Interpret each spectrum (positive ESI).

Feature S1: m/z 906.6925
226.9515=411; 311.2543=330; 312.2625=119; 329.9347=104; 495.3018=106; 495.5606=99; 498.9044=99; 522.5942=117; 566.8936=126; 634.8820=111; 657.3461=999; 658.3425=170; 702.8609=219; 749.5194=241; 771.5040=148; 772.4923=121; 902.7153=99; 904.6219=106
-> Tentative composition C53H97NO8P+. Some main peaks are unassigned, so the spectrum may be mixed. It comes off at 643 s.

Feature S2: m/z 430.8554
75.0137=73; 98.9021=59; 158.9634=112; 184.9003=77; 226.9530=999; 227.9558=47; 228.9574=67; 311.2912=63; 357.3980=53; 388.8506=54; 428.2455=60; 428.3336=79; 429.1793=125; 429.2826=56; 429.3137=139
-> Likely inorganic or metal-containing ion. It comes off at 734 s.

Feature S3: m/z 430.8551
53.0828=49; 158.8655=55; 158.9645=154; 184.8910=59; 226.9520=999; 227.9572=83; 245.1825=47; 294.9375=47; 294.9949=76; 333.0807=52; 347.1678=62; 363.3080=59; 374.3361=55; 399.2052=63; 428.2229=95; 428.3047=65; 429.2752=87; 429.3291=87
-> Likely inorganic or metal-containing ion. This scan alone may not settle the call. It comes off at 668 s.

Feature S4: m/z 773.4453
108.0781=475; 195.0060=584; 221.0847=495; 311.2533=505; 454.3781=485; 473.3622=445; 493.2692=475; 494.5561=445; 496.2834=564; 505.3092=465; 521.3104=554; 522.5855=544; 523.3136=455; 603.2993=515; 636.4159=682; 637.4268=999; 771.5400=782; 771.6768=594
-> Tentative composition C38H70KO13+. This ion alone may not settle the call. It comes off at 701 s.

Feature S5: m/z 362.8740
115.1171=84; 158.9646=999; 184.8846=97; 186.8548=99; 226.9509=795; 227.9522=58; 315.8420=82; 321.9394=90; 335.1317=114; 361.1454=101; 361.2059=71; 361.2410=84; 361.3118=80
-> Likely inorganic or metal-containing ion. It comes off at 650 s.

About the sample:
Source: Cyanobacteria
Mass spectrometer: maXis
Preparation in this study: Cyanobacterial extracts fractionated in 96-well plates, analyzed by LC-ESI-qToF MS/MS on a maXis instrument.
Method: LC-ESI-qToF MS/MS, maXis
Project: Cyanobacteria
